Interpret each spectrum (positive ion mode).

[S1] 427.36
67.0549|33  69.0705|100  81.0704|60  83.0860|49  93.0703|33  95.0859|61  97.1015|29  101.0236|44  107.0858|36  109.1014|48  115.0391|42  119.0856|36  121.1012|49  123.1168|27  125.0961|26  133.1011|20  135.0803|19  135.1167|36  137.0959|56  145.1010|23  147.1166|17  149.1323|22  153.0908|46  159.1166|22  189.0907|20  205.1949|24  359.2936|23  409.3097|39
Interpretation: Low-mass fragments fit 159.1166 C12H15+, 153.0908 C9H13O2+, 149.1323 C11H17+, 147.1166 C11H15+, 145.1010 C11H13+, 137.0959 C9H13O+, 135.1167 C10H15+, 135.0803 C9H11O+, 133.1011 C10H13+, 125.0961 C8H13O+, 123.1168 C9H15+, 121.1012 C9H13+, 119.0856 C9H11+, 115.0391 C5H7O3+, 109.1014 C8H13+, 107.0858 C8H11+, 101.0236 C4H5O3+, 97.1015 C7H13+, 95.0859 C7H11+. Retention 57.7 min.

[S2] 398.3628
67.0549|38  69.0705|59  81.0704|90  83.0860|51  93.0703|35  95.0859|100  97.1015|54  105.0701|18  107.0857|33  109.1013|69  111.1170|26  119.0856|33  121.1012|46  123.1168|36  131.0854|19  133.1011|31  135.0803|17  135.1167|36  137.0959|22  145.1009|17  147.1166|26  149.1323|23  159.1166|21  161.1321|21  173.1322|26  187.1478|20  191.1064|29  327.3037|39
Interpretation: Low-mass fragments fit 173.1322 C13H17+, 161.1321 C12H17+, 159.1166 C12H15+, 149.1323 C11H17+, 147.1166 C11H15+, 145.1009 C11H13+, 137.0959 C9H13O+, 135.1167 C10H15+, 135.0803 C9H11O+, 133.1011 C10H13+, 131.0854 C10H11+, 123.1168 C9H15+, 121.1012 C9H13+, 119.0856 C9H11+, 111.1170 C8H15+, 109.1013 C8H13+, 107.0857 C8H11+, 105.0701 C8H9+, 97.1015 C7H13+, 95.0859 C7H11+, 93.0703 C7H9+. Retention 57.6 min.

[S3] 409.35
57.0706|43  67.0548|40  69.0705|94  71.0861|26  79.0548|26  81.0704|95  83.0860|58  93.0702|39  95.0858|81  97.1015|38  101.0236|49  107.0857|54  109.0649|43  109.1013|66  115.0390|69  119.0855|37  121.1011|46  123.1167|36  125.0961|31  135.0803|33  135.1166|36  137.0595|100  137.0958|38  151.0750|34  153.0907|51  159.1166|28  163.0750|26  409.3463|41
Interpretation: Low-mass fragments fit 159.1166 C12H15+, 137.0958 C9H13O+, 137.0595 C8H9O2+, 135.1166 C10H15+, 135.0803 C9H11O+, 125.0961 C8H13O+, 123.1167 C9H15+, 121.1011 C9H13+, 119.0855 C9H11+, 115.0390 C5H7O3+, 109.1013 C8H13+, 109.0649 C7H9O+, 107.0857 C8H11+, 101.0236 C4H5O3+, 97.1015 C7H13+, 95.0858 C7H11+, 93.0702 C7H9+. Retention 57.8 min.

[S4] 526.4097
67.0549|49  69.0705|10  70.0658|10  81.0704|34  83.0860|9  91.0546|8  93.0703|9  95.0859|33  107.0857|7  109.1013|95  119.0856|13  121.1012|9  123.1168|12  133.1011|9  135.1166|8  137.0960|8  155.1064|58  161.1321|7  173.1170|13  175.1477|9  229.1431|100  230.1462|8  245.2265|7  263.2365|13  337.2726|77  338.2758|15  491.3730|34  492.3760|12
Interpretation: Low-mass fragments fit 173.1170 C9H17O3+, 161.1321 C12H17+, 155.1064 C9H15O2+, 137.0960 C9H13O+, 135.1166 C10H15+, 133.1011 C10H13+, 123.1168 C9H15+, 121.1012 C9H13+, 119.0856 C9H11+, 109.1013 C8H13+, 107.0857 C8H11+, 95.0859 C7H11+, 91.0546 C7H7+. Retention 57.7 min.

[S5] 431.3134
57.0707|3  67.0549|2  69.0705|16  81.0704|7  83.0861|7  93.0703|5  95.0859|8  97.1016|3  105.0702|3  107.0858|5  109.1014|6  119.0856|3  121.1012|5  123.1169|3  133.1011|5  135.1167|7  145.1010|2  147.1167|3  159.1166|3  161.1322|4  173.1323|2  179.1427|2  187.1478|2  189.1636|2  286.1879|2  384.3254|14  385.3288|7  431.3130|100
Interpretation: Low-mass fragments fit 173.1323 C13H17+, 161.1322 C12H17+, 159.1166 C12H15+, 147.1167 C11H15+, 145.1010 C11H13+, 135.1167 C10H15+, 133.1011 C10H13+, 123.1169 C9H15+, 121.1012 C9H13+, 119.0856 C9H11+, 109.1014 C8H13+, 107.0858 C8H11+, 105.0702 C8H9+. Retention 57.6 min.

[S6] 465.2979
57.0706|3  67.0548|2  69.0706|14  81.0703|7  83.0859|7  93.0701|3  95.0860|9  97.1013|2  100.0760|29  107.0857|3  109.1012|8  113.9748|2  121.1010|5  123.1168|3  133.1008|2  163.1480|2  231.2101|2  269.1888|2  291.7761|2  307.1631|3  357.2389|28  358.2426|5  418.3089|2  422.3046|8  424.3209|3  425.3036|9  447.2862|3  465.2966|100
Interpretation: Low-mass fragments fit 163.1480 C12H19+, 133.1008 C10H13+, 123.1168 C9H15+, 121.1010 C9H13+, 109.1012 C8H13+, 107.0857 C8H11+, 100.0760 C5H10NO+, 97.1013 C7H13+, 93.0701 C7H9+. Retention 57.7 min.

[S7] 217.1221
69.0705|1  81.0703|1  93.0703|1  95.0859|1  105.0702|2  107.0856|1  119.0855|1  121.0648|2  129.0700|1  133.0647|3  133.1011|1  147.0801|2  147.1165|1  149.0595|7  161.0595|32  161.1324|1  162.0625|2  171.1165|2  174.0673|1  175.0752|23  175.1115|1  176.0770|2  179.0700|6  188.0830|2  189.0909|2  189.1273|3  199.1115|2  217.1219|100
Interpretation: Low-mass fragments fit 171.1165 C13H15+, 105.0702 C8H9+. Retention 57.6 min.

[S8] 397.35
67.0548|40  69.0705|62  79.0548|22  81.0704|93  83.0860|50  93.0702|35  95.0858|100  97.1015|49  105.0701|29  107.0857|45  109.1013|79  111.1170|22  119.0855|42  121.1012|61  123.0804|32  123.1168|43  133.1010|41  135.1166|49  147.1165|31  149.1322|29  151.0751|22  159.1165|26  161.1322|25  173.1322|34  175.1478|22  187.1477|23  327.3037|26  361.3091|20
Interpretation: Low-mass fragments fit 173.1322 C13H17+, 161.1322 C12H17+, 159.1165 C12H15+, 149.1322 C11H17+, 147.1165 C11H15+, 135.1166 C10H15+, 133.1010 C10H13+, 123.1168 C9H15+, 123.0804 C8H11O+, 121.1012 C9H13+, 119.0855 C9H11+, 111.1170 C8H15+, 109.1013 C8H13+, 107.0857 C8H11+, 105.0701 C8H9+, 97.1015 C7H13+, 95.0858 C7H11+, 93.0702 C7H9+. Retention 57.7 min.

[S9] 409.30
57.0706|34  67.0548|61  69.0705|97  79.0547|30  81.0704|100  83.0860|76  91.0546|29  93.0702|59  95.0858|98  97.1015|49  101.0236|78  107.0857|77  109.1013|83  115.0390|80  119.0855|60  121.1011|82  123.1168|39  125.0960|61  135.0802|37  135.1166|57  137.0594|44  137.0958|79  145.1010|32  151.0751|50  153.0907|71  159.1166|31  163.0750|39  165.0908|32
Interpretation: Low-mass fragments fit 165.0908 C10H13O2+, 159.1166 C12H15+, 151.0751 C9H11O2+, 145.1010 C11H13+, 137.0958 C9H13O+, 137.0594 C8H9O2+, 135.1166 C10H15+, 135.0802 C9H11O+, 125.0960 C8H13O+, 123.1168 C9H15+, 121.1011 C9H13+, 119.0855 C9H11+, 115.0390 C5H7O3+, 109.1013 C8H13+, 107.0857 C8H11+, 101.0236 C4H5O3+, 97.1015 C7H13+, 95.0858 C7H11+, 93.0702 C7H9+. Retention 57.7 min.

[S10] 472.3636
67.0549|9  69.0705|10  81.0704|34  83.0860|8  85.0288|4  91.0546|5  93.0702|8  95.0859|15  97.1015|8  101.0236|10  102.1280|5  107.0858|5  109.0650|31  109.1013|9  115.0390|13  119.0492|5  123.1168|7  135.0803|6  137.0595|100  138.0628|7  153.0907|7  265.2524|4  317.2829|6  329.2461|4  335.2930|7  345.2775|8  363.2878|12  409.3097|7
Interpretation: Low-mass fragments fit 153.0907 C9H13O2+, 137.0595 C8H9O2+, 135.0803 C9H11O+, 123.1168 C9H15+, 115.0390 C5H7O3+, 109.1013 C8H13+, 109.0650 C7H9O+, 107.0858 C8H11+, 101.0236 C4H5O3+, 97.1015 C7H13+, 95.0859 C7H11+, 93.0702 C7H9+. Retention 57.7 min.

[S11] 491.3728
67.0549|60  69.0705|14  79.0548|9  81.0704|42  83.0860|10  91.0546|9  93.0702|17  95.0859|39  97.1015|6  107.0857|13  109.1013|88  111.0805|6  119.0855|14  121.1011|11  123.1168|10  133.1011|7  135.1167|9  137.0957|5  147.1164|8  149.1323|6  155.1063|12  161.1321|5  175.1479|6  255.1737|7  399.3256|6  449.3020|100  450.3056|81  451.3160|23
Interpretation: Low-mass fragments fit 161.1321 C12H17+, 155.1063 C9H15O2+, 149.1323 C11H17+, 147.1164 C11H15+, 135.1167 C10H15+, 133.1011 C10H13+, 123.1168 C9H15+, 121.1011 C9H13+, 119.0855 C9H11+, 111.0805 C7H11O+, 109.1013 C8H13+, 107.0857 C8H11+, 97.1015 C7H13+, 95.0859 C7H11+, 93.0702 C7H9+, 91.0546 C7H7+. Retention 57.8 min.

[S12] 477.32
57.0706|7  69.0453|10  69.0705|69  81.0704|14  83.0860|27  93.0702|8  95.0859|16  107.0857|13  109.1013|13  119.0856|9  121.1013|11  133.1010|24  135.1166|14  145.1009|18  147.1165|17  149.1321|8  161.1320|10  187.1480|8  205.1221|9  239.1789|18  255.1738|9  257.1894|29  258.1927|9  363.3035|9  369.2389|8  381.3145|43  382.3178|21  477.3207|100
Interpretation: Low-mass fragments fit 161.1320 C12H17+, 149.1321 C11H17+, 147.1165 C11H15+, 145.1009 C11H13+, 135.1166 C10H15+, 133.1010 C10H13+, 121.1013 C9H13+, 119.0856 C9H11+, 109.1013 C8H13+, 107.0857 C8H11+, 95.0859 C7H11+, 93.0702 C7H9+. Retention 57.8 min.

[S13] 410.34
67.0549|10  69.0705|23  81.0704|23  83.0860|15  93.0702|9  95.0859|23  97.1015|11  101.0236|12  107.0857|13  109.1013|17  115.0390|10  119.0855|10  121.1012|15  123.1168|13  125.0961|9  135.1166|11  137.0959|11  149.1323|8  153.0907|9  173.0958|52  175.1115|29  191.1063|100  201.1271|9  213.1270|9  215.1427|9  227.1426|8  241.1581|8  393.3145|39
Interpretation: Low-mass fragments fit 153.0907 C9H13O2+, 149.1323 C11H17+, 137.0959 C9H13O+, 135.1166 C10H15+, 125.0961 C8H13O+, 123.1168 C9H15+, 121.1012 C9H13+, 119.0855 C9H11+, 115.0390 C5H7O3+, 109.1013 C8H13+, 107.0857 C8H11+, 101.0236 C4H5O3+, 97.1015 C7H13+, 95.0859 C7H11+, 93.0702 C7H9+. Retention 57.6 min.

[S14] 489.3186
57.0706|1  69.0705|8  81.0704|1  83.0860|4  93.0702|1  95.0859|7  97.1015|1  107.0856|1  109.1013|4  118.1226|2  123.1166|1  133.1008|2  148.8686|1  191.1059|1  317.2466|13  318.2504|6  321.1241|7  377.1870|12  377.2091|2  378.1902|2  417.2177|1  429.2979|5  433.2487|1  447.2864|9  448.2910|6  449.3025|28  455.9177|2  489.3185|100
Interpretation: Low-mass fragments fit 133.1008 C10H13+, 123.1166 C9H15+, 118.1226 C6H16NO+, 109.1013 C8H13+. Retention 57.7 min.

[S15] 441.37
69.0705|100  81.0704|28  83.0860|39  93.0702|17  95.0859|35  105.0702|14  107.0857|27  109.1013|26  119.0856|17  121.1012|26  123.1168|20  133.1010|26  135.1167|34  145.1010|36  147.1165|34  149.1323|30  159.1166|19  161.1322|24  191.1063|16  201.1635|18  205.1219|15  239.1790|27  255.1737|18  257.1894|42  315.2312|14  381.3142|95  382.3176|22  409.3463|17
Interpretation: Low-mass fragments fit 161.1322 C12H17+, 159.1166 C12H15+, 149.1323 C11H17+, 147.1165 C11H15+, 145.1010 C11H13+, 135.1167 C10H15+, 133.1010 C10H13+, 123.1168 C9H15+, 121.1012 C9H13+, 119.0856 C9H11+, 109.1013 C8H13+, 107.0857 C8H11+, 105.0702 C8H9+, 95.0859 C7H11+, 93.0702 C7H9+. Retention 57.7 min.

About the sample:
Source: Aspergillus wentii
MS platform: Q Exactive
Study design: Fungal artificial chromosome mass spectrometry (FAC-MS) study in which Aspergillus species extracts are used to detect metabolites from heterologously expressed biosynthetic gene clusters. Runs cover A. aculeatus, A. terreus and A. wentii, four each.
Study: FAC-MS A terreus
